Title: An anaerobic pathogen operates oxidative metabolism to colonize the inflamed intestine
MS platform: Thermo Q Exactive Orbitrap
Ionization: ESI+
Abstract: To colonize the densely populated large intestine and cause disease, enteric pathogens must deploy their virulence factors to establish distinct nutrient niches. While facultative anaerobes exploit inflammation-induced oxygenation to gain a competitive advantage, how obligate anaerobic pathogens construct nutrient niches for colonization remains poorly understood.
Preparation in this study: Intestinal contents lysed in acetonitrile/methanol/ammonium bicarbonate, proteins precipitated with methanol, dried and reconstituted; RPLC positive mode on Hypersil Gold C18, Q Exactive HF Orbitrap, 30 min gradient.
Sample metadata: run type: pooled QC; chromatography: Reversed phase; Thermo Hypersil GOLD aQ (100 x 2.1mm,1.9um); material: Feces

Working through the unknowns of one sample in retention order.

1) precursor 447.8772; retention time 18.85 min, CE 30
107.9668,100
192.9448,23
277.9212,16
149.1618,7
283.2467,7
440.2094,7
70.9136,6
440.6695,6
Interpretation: Probably not a sample metabolite as such: salt cluster ion, N5O15Na6+. Estimated probability 0.84.

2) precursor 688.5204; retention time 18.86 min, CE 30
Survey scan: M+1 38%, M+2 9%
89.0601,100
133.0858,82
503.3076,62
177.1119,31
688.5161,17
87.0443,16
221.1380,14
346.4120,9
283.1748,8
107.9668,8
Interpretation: Ion C34H74NO12+, likely [M+NH4]+ of C34H70O12; structure open. Class: Organooxygen compounds. Estimated probability 0.88.
Possible structures for C34H70O12 [M+NH4]+ (probability): 0.36 CCCCCCCCCCCCOCCOCCOCCOCCOCCOCCOCCOCCOCCOCCOCCO | 0.04 CCCCCCCCCCC(C)OCCOCCOCCOCCOCCOCCOCCOCCOCCOCCOCCO (in silico) | 0.60 none of these

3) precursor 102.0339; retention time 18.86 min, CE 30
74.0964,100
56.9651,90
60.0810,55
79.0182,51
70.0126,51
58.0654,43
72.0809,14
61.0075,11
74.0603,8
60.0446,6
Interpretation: Formula: undetermined. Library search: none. The spectrum may be mixed.

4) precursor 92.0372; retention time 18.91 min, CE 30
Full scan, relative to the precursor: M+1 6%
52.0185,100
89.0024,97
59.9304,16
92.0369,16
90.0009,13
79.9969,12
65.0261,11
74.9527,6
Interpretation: Losses from the precursor: HCN to 65.0261. Small ions: 52.0185 C3H2N+. Formula: undetermined. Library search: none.

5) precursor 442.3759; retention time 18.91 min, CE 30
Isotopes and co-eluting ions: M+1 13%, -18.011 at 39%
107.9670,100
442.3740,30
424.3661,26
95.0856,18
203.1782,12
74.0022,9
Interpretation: Losses from the precursor: H2O to 424.3661. Ion formula C30H49O2+; adduct and structure open. The selected precursor is its M+1 isotope peak.

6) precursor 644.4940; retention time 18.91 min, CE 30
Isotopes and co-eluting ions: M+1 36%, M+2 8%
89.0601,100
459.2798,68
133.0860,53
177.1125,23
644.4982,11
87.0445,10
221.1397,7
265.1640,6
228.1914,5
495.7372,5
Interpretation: Assigned ions: 459.2798 C20H43O11+, 133.0860 C6H13O3+, 89.0601 C4H9O2+. Ion C32H70NO11+, likely [M+NH4]+ of C32H66O11; structure open. Class: Organooxygen compounds. Estimated probability 0.89.
Possible structures for C32H66O11 [M+NH4]+ (probability): 0.37 CCCCCCCCCCCCOCCOCCOCCOCCOCCOCCOCCOCCOCCOCCO | 0.06 CC(C)CC(C)CC(CC(C)C)OCCOCCOCCOCCOCCOCCOCCOCCOCCOCCO | 0.04 CCCCCCCCCCC(C)OCCOCCOCCOCCOCCOCCOCCOCCOCCOCCO (in silico) | 0.53 none of these

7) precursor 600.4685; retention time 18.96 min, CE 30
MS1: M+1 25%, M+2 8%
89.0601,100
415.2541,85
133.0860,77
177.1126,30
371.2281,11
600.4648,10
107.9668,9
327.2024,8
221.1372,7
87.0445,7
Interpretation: Fragments: 415.2541 C18H39O10+, 133.0860 C6H13O3+, 89.0601 C4H9O2+. [M+NH4]+ of C30H62O10; probably Polidocanol, CCCCCCCCCCCCOCCOCCOCCOCCOCCOCCOCCOCCOCCO or a near isomer. Class: Organooxygen compounds. Estimated probability 0.72.
Possible structures for C30H62O10 [M+NH4]+ (probability): 0.72 Polidocanol, CCCCCCCCCCCCOCCOCCOCCOCCOCCOCCOCCOCCOCCO | 0.28 none of these

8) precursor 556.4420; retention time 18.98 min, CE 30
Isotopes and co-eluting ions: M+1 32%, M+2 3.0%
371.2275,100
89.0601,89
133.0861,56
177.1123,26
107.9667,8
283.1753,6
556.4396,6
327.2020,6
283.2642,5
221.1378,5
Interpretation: Fragments: 371.2275 C16H35O9+, 89.0601 C4H9O2+. [M+NH4]+ of C28H58O9; probably Octaethylene glycol monododecyl ether, CCCCCCCCCCCCOCCOCCOCCOCCOCCOCCOCCOCCO or a near isomer. Class: Organooxygen compounds. Estimated probability 0.74.
Possible structures for C28H58O9 [M+NH4]+ (probability): 0.74 Octaethylene glycol monododecyl ether, CCCCCCCCCCCCOCCOCCOCCOCCOCCOCCOCCOCCO | 0.26 none of these
